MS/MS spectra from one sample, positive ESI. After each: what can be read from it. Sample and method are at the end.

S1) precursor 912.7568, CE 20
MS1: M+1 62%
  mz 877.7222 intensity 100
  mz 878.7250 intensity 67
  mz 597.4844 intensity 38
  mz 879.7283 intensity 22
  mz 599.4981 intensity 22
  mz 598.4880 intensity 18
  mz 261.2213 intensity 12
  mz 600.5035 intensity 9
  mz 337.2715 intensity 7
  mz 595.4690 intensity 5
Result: Ion formula C57H102NO7+; adduct and structure open. A better scan would help confirm this. Elutes at 400 s.

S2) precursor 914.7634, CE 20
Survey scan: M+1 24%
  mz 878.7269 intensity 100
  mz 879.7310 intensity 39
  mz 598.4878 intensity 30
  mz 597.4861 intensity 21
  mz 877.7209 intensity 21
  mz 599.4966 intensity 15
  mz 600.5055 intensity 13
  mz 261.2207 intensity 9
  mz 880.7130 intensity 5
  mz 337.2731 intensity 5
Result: Best ion formula, uncertain: C57H102NO7+. The selected precursor is its M+2 isotope peak. (p = 0.76). Elutes at 400 s.

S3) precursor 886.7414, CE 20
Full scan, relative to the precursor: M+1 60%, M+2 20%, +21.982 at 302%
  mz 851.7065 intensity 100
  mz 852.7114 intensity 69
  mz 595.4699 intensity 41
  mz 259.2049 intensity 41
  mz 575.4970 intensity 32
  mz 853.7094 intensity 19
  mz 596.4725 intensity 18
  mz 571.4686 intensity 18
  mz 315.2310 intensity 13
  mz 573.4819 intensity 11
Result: Ion formula C55H100NO7+; adduct and structure open. Elutes at 400 s.

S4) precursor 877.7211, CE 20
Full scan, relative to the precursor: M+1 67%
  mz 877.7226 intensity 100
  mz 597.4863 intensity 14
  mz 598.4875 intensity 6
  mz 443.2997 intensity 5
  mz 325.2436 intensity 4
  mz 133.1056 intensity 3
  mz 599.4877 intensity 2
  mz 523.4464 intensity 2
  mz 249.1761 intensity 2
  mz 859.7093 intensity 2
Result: No confident formula. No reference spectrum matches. Elutes at 400 s.

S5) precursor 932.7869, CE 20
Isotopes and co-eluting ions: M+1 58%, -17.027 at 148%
  mz 613.4749 intensity 100
  mz 603.5247 intensity 94 "C38H69NO4+•"
  mz 617.5150 intensity 94 "C39H69O5+"
  mz 604.5394 intensity 64 "C39H72O4+•"
  mz 277.2059 intensity 51
  mz 616.4755 intensity 39 "C34H66NO8+"
  mz 615.4893 intensity 35 "C38H65NO5+•"
  mz 489.3624 intensity 30 "C33H47NO2+•"
  mz 880.7297 intensity 29
  mz 601.5212 intensity 29 "C39H69O4+"
Result: Best ion formula, uncertain: C57H106NO8+. (p = 0.58). Elutes at 400 s.

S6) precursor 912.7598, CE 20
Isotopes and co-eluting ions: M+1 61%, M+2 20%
  mz 877.7229 intensity 100 "C57H97O6+ (H2O + NH3 lost)"
  mz 878.7261 intensity 67 "C56H96NO6+ (CH6O lost)"
  mz 597.4842 intensity 38 "C39H65O4+"
  mz 599.4982 intensity 22
  mz 879.7296 intensity 21
  mz 598.4879 intensity 17
  mz 261.2206 intensity 12 "C18H29O+"
  mz 600.5049 intensity 9
  mz 337.2730 intensity 6 "C21H37O3+"
  mz 595.4721 intensity 6 "C39H63O4+"
Result: Best ion formula, uncertain: C57H102NO7+. Likely class: Glycerolipids. (p = 0.78). Elutes at 401 s.

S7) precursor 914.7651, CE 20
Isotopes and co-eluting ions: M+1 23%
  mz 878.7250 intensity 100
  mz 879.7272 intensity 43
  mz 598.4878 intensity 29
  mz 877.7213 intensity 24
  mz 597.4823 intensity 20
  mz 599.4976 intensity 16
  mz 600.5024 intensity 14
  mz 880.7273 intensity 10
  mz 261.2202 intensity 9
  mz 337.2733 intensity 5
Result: Ion formula C57H102NO7+; adduct and structure open. Likely class: Glycerolipids. The selected precursor is its M+2 isotope peak. (p = 0.92). Elutes at 401 s.

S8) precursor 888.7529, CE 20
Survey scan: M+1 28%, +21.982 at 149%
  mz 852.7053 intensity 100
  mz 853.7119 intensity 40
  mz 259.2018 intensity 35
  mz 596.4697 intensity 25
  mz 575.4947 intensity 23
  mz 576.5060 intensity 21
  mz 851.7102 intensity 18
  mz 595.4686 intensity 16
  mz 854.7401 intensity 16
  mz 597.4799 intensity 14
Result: Best ion formula, uncertain: C55H100NO7+. The selected precursor is its M+2 isotope peak. (p = 0.73). Elutes at 402 s.

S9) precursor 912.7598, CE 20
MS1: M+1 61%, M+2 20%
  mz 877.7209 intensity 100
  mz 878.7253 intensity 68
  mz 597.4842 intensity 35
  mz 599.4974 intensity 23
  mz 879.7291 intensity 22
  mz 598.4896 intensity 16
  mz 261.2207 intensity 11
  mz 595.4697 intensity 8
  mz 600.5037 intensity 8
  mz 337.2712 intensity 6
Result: Best ion formula, uncertain: C57H102NO7+. Elutes at 402 s.

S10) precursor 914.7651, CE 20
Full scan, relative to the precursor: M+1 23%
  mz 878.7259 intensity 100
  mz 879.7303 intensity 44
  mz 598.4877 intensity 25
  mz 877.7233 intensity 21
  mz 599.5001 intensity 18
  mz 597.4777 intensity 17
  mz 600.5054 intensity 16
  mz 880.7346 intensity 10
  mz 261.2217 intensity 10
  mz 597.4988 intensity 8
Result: Best ion formula, uncertain: C57H102NO7+. Likely class: Glycerolipids. The selected precursor is its M+2 isotope peak. (p = 0.87). Elutes at 402 s.

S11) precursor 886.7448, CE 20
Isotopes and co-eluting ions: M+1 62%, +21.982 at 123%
  mz 851.7035 intensity 100
  mz 852.7106 intensity 69 "C54H94NO6+ (CH6O lost)"
  mz 595.4647 intensity 40
  mz 575.5007 intensity 39 "C37H67O4+"
  mz 259.2066 intensity 32 "C18H27O+"
  mz 853.7142 intensity 32
  mz 576.5048 intensity 19
  mz 596.4657 intensity 18
  mz 241.1910 intensity 17
  mz 571.4687 intensity 17 "C37H63O4+"
Result: Ion formula C55H100NO7+; adduct and structure open. Likely class: Glycerolipids. (p = 0.98). Elutes at 402 s.

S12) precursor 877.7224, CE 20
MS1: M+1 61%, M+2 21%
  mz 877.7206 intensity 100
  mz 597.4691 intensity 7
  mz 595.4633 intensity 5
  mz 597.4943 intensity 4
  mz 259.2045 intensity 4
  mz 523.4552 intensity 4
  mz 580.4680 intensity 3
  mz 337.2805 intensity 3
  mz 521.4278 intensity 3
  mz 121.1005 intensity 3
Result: No confident formula. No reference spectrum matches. Elutes at 402 s.

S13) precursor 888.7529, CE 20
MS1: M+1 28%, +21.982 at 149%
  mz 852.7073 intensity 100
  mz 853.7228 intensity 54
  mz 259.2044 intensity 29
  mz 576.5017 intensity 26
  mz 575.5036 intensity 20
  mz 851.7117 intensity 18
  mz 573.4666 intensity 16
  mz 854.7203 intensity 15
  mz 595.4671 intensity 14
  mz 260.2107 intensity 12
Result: Best ion formula, uncertain: C55H100NO7+. The selected precursor is its M+2 isotope peak. (p = 0.73). Elutes at 402 s.

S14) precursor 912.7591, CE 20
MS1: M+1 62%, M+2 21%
  mz 877.7230 intensity 100 "C57H97O6+ (H2O + NH3 lost)"
  mz 878.7269 intensity 66 "C56H96NO6+ (CH6O lost)"
  mz 597.4842 intensity 33 "C39H65O4+"
  mz 879.7239 intensity 22
  mz 599.4970 intensity 20
  mz 598.4854 intensity 16
  mz 595.4715 intensity 12 "C39H63O4+"
  mz 261.2205 intensity 11 "C18H29O+"
  mz 601.5132 intensity 11
  mz 259.2053 intensity 9 "C18H27O+"
Result: Best ion formula, uncertain: C57H102NO7+. Likely class: Glycerolipids. (p = 0.78). Elutes at 403 s.

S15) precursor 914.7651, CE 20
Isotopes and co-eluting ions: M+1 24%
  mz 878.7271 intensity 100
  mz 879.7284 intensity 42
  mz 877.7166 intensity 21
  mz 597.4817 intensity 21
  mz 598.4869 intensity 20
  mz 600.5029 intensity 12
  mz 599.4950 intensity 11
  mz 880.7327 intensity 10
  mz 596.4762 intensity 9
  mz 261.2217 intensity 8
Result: Best ion formula, uncertain: C57H102NO7+. Likely class: Glycerolipids. The selected precursor is its M+2 isotope peak. (p = 0.89). Elutes at 403 s.

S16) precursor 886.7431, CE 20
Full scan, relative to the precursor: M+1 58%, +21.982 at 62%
  mz 851.7053 intensity 100
  mz 852.7079 intensity 72 "C54H94NO6+ (CH6O lost)"
  mz 575.5034 intensity 44 "C37H67O4+"
  mz 259.2047 intensity 42 "C18H27O+"
  mz 595.4714 intensity 42
  mz 853.7134 intensity 32
  mz 573.4843 intensity 16 "C37H65O4+"
  mz 596.4783 intensity 15 "C39H64O4+•"
  mz 241.1939 intensity 13 "C18H25+"
  mz 315.2309 intensity 12 "C21H31O2+"
Result: Ion formula C55H100NO7+; adduct and structure open. (p = 0.99). Elutes at 403 s.

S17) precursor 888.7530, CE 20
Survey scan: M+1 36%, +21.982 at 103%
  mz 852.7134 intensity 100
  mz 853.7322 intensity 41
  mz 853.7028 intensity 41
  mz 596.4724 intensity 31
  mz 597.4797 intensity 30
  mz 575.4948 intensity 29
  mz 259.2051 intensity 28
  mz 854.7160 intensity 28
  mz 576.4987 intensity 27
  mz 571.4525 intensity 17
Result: Best ion formula, uncertain: C55H100NO7+. The selected precursor is its M+2 isotope peak. Elutes at 403 s.

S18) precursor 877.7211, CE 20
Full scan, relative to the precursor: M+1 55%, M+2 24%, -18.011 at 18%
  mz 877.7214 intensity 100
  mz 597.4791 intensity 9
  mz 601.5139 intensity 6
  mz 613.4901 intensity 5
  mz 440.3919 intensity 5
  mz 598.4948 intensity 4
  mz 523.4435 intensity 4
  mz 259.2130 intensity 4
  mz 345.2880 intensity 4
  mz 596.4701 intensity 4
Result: No confident formula. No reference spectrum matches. Elutes at 404 s.

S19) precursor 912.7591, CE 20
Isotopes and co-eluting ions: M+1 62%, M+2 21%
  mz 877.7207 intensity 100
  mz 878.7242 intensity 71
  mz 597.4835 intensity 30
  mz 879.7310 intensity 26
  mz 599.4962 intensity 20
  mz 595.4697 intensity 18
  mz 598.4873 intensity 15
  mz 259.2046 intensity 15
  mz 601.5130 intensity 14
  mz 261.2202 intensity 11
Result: Ion formula C57H102NO7+; adduct and structure open. Elutes at 404 s.

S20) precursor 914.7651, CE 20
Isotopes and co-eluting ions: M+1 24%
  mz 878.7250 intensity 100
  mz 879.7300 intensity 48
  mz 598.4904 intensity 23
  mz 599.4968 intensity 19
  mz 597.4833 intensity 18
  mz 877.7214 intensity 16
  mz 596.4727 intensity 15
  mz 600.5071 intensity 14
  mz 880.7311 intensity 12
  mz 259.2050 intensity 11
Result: Best ion formula, uncertain: C57H102NO7+. Likely class: Glycerolipids. The selected precursor is its M+2 isotope peak. (p = 0.88). Elutes at 404 s.

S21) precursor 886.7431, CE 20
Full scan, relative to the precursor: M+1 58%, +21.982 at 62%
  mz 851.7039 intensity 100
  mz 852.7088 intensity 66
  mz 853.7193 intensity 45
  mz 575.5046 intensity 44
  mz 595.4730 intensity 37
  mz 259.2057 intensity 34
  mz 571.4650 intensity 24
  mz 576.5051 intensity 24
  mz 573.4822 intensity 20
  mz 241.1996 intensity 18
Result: Best ion formula, uncertain: C55H100NO7+. A better scan would help confirm this. Elutes at 404 s.

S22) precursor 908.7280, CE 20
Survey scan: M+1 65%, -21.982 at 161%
  mz 613.4805 intensity 100 "C39H65O5+"
  mz 597.4837 intensity 71
  mz 615.4993 intensity 26 "C39H67O5+"
  mz 598.4882 intensity 26
  mz 595.4597 intensity 26
  mz 614.4776 intensity 22 "C38H64NO5+"
  mz 611.4780 intensity 21 "C35H65NO7+•"
  mz 277.2162 intensity 19 "C18H29O2+"
  mz 893.7262 intensity 14
  mz 615.4741 intensity 14
Result: Best ion formula, uncertain: C57H98NO7+. Likely class: Glycerolipids. (p = 0.83). Elutes at 404 s.

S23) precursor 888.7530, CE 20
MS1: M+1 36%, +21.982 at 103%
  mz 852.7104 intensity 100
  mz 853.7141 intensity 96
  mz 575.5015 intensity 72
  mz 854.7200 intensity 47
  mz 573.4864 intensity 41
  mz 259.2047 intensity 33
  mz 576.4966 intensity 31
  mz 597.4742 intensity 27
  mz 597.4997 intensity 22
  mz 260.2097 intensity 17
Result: Best ion formula, uncertain: C55H100NO7+. The selected precursor is its M+2 isotope peak. (p = 0.69). Elutes at 404 s.

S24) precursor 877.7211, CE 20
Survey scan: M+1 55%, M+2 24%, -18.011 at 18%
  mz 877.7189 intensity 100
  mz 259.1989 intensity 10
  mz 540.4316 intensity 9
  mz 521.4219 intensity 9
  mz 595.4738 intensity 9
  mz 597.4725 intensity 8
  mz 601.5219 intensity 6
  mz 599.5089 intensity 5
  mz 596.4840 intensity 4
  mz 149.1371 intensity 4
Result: No confident formula. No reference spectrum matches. Elutes at 404 s.

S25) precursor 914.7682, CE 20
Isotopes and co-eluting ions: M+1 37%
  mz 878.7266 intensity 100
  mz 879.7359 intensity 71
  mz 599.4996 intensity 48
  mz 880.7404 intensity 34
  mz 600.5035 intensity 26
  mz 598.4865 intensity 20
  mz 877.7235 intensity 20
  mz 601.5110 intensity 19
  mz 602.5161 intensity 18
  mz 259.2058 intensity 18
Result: Ion formula C57H102NO7+; adduct and structure open. Likely class: Glycerolipids. The selected precursor is its M+2 isotope peak. (p = 0.94). Elutes at 405 s.

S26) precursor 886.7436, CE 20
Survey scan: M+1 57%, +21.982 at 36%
  mz 853.7226 intensity 100
  mz 851.7103 intensity 75 "C55H95O6+ (H2O + NH3 lost)"
  mz 575.5039 intensity 71 "C37H67O4+"
  mz 852.7154 intensity 60 "C55H96O6+•"
  mz 259.2035 intensity 35
  mz 573.4833 intensity 34
  mz 576.5131 intensity 29 "C37H68O4+•"
  mz 597.4744 intensity 29 "C35H65O7+"
  mz 574.4954 intensity 28 "C37H66O4+•"
  mz 595.4719 intensity 27
Result: Ion formula C55H100NO7+; adduct and structure open. (p = 0.98). Elutes at 405 s.

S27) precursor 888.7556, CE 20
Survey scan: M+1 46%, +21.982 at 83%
  mz 853.7156 intensity 100
  mz 854.7247 intensity 59 "C54H96NO6+ (CH6O lost)"
  mz 573.4906 intensity 53 "C37H65O4+"
  mz 597.4822 intensity 42
  mz 575.5009 intensity 40 "C37H67O4+"
  mz 852.7224 intensity 33 "C55H96O6+•"
  mz 576.5003 intensity 22 "C36H66NO4+"
  mz 598.4890 intensity 18
  mz 261.2241 intensity 16
  mz 852.6974 intensity 16
Result: Ion formula C55H102NO7+; adduct and structure open. Likely class: Glycerolipids. A better scan would help confirm this. (p = 0.95). Elutes at 405 s.

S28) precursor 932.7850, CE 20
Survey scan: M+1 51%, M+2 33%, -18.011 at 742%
  mz 615.4960 intensity 100 "C39H67O5+"
  mz 493.3836 intensity 96 "C37H49+"
  mz 613.4702 intensity 87 "C35H65O8+"
  mz 277.2114 intensity 84
  mz 275.1992 intensity 72 "C18H27O2+"
  mz 603.5216 intensity 70 "C35H71O7+"
  mz 617.5184 intensity 59
  mz 533.4070 intensity 47 "C29H57O8+"
  mz 605.5561 intensity 45
  mz 932.7807 intensity 37 "C57H106NO8+ (precursor)"
Result: Best ion formula, uncertain: C57H106NO8+. A better scan would help confirm this. (p = 0.75). Elutes at 405 s.

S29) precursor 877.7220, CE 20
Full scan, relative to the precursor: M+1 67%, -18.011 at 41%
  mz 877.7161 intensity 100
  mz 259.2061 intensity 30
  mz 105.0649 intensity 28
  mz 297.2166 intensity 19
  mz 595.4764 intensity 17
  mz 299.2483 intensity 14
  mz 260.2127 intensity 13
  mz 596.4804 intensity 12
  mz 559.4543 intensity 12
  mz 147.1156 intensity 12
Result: Small ions: 105.0649 C3H9N2O2+. No confident formula. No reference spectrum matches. Elutes at 406 s.

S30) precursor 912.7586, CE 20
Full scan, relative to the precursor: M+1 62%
  mz 877.7220 intensity 100
  mz 879.7328 intensity 67 "C56H97NO6+•"
  mz 878.7233 intensity 66 "C56H96NO6+ (CH6O lost)"
  mz 599.5001 intensity 54 "C39H67O4+"
  mz 601.5156 intensity 36 "C39H69O4+"
  mz 597.4863 intensity 34 "C39H65O4+"
  mz 595.4720 intensity 28 "C39H63O4+"
  mz 259.2058 intensity 27 "C18H27O+"
  mz 880.7416 intensity 16 "C56H98NO6+ (CH4O lost)"
  mz 596.4735 intensity 14
Result: Ion formula C57H102NO7+; adduct and structure open. (p = 0.99). Elutes at 406 s.

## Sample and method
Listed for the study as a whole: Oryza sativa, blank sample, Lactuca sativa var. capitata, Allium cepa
Instrument: Waters Xevo G2 Q-Tof
Run details: organism: Glycine max; tissue: seed
Dataset: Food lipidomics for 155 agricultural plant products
